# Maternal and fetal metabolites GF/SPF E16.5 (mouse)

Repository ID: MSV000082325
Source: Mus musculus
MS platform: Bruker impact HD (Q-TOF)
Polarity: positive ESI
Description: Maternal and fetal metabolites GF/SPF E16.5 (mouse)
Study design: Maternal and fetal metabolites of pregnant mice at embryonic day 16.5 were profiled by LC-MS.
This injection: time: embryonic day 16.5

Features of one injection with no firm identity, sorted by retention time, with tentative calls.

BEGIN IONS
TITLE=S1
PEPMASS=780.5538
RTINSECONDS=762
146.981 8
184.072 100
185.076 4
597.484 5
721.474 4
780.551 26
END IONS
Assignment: Ion formula probably C42H80NNaO8P+. (p = 0.62).
Assigned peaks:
- 780.551: C42H80NNaO8P+ (precursor)
- 146.981: C2H5NaO4P+

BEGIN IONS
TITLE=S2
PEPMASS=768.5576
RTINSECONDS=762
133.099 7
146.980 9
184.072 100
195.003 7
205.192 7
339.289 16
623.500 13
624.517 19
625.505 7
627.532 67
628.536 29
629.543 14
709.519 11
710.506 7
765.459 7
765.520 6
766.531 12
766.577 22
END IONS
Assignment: Ion formula probably C43H79NO8P+. (p = 0.74).
Assigned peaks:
- 710.506: C40H73NO7P+
- 709.519: C41H74O7P+
- 627.532: C41H71O4+
- 339.289: C21H39O3+
- 195.003: C5H8O6P+
- 184.072: C5H15NO4P+

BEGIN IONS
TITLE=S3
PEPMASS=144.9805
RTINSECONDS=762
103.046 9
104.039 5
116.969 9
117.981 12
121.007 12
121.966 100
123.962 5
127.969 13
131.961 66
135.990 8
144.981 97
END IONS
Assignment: Likely inorganic or metal-containing ion. (p = 0.80)

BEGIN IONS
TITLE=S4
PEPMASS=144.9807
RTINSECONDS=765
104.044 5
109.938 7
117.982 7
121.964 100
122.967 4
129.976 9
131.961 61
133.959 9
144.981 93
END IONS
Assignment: Likely inorganic or metal-containing ion. (p = 0.80)

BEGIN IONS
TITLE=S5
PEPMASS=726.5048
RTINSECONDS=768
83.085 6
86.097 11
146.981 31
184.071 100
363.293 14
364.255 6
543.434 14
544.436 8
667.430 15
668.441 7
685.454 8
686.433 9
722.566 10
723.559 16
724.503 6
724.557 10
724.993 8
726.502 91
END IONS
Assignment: Ion formula probably C38H74NNaO8P+. A better scan would help confirm this. (p = 0.87).
Assigned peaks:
- 726.502: C38H74NNaO8P+ (precursor)
- 667.430: C35H65NaO8P+
- 363.293: C26H37N+•
- 146.981: C2H5NaO4P+
- 86.097: C5H12N+
- 83.085: C6H11+

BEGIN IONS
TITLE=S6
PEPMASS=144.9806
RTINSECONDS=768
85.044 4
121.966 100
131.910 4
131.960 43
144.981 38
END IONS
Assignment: Likely inorganic or metal-containing ion. A better scan would help confirm this. (p = 0.68)

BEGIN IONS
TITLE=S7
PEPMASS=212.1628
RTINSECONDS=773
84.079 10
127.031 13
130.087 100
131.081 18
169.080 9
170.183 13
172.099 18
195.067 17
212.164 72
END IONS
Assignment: Ion formula probably C12H22NO2+. A better scan would help confirm this.

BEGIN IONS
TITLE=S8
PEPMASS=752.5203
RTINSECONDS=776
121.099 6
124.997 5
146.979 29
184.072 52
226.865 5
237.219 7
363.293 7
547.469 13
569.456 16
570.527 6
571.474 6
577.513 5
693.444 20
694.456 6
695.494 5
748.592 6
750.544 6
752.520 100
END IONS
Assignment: Probably PC 34:5, C42H74NO8P, as [M+H]+. (p = 0.86).
Assigned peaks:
- 752.520: C42H75NO8P+ (precursor)
- 695.494: C40H72O7P+
- 694.456: C39H67O8P+•
- 693.444: C39H66O8P+
- 547.469: C35H63O4+
- 363.293: C26H37N+•
- 237.219: C16H29O+
- 184.072: C5H15NO4P+

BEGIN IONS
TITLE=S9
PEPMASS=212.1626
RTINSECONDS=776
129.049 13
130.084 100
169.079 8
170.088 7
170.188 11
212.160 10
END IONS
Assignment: Ion formula probably C12H22NO2+. A better scan would help confirm this. Some main peaks are unassigned, so the spectrum may be mixed.

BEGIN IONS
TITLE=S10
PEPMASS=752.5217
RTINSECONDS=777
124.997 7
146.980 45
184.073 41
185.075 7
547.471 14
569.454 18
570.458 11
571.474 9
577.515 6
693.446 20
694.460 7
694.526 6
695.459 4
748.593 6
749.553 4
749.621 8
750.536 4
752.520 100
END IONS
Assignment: Ion formula probably C42H75NO8P+. (p = 0.89).
Assigned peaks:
- 752.520: C42H75NO8P+ (precursor)
- 695.459: C39H68O8P+
- 693.446: C39H66O8P+
- 577.515: C37H69O4+
- 547.471: C35H63O4+
- 184.073: C5H15NO4P+

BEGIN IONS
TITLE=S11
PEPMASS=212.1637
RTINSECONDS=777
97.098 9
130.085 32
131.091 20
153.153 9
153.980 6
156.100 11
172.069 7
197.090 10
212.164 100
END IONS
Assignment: C12H22NO2+; most likely C12H21NO2 as [M+H]+. No structure assigned.

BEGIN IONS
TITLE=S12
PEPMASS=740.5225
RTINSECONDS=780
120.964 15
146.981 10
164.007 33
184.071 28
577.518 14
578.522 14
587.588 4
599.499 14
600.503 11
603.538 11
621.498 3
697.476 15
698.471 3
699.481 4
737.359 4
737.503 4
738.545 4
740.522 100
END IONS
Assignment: Ion formula probably C39H76NNaO8P+. Likely class: Glycerophospholipids. (p = 0.81).
Assigned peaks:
- 740.522: C39H76NNaO8P+ (precursor)
- 698.471: C36H70NNaO8P+
- 697.476: C37H71NaO8P+
- 600.503: C33H72NNaO4P+
- 599.499: C37H68NaO4+
- 164.007: C2H8NNaO4P+
- 146.981: C2H5NaO4P+

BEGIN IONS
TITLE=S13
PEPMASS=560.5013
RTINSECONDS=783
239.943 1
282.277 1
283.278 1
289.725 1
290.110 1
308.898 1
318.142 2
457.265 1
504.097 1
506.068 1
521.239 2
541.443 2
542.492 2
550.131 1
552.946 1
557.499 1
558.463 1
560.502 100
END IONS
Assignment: Composition C34H67NNaO3+; not identified further. This ion alone may not settle the call.

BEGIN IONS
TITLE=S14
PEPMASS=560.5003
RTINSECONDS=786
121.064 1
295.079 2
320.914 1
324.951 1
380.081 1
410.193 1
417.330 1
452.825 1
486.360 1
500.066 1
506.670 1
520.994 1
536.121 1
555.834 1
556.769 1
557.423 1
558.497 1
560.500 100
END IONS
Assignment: Composition C34H67NNaO3+; not identified further. This ion alone may not settle the call.

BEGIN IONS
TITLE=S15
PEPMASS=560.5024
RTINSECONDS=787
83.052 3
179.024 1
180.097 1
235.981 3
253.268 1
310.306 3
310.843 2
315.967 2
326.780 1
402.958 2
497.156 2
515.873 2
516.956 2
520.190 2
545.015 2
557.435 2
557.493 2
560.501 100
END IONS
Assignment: Composition C34H67NNaO3+; not identified further. This ion alone may not settle the call.
